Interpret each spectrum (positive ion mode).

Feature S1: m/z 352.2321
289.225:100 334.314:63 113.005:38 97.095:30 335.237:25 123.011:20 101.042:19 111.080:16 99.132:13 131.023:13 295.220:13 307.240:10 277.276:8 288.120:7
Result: Ion formula probably C16H34NO7+. A better scan would help confirm this. tR 273 s.

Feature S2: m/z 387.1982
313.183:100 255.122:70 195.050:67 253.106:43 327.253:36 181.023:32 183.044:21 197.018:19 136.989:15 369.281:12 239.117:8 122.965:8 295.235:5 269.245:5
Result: Ion formula probably C17H32NaO8+. A better scan would help confirm this. tR 266 s.

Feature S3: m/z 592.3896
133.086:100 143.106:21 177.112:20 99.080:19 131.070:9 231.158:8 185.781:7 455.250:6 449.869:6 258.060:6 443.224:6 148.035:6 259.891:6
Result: Ion formula probably C26H58NO13+. tR 246 s.
Assigned peaks: 258.060 = C10H12NO7+ | 231.158 = C12H23O4+ | 177.112 = C8H17O4+ | 143.106 = C8H15O2+ | 133.086 = C6H13O3+ | 131.070 = C6H11O3+ | 99.080 = C6H11O+
Chance of each structure for C26H54O13 [M+NH4]+: OCCOCCOCCOCCOCCOCCCCOCCOCCOCCOCCOCCOCCO: 0.12 | other: 0.88

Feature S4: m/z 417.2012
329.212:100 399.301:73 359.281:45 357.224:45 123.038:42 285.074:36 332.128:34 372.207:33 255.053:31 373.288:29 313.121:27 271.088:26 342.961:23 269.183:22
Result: Ion formula probably C22H29N2O6+. tR 276 s.

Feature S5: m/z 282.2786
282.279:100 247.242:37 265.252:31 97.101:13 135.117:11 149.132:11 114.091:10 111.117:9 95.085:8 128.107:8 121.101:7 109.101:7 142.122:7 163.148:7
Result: Tentatively the lipid FA 18:1 amide (C18H35NO, [M+H]+). tR 270 s.
Assigned peaks: 282.279 = precursor | 265.252 = C18H33O+ | 247.242 = C18H31+ | 149.132 = C11H17+ | 142.122 = C8H16NO+ | 135.117 = C10H15+ | 128.107 = C7H14NO+ | 121.101 = C9H13+ | 114.091 = C6H12NO+ | 111.117 = C8H15+ | 109.101 = C8H13+ | 97.101 = C7H13+ | 95.085 = C7H11+

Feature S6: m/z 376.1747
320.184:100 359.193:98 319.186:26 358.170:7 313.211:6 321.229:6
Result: Ion formula probably C20H26NO6+. A better scan would help confirm this. Much of the strong signal is not assigned to this ion. tR 258 s.

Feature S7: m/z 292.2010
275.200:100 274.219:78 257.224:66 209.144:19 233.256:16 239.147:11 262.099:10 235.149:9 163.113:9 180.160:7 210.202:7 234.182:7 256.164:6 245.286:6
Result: Ion formula probably C16H26N3O2+. A better scan would help confirm this. tR 283 s.

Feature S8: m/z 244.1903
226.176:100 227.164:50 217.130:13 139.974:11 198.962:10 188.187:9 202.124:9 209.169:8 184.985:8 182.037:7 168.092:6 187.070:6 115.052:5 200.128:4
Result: Ion formula probably C13H26NO3+. tR 259 s.

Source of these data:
Sample origin: Homo sapiens
Instrument: LTQ Orbitrap Velos
Study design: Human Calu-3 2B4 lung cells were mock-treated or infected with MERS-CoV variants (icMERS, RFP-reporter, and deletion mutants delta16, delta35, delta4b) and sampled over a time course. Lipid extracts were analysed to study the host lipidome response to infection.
Method: lipidomics, positive mode
Material: Calu-3 2B4 cells
Time: 24 hours
Treatment: MERS-CoV delta4b mutant infection
Dataset: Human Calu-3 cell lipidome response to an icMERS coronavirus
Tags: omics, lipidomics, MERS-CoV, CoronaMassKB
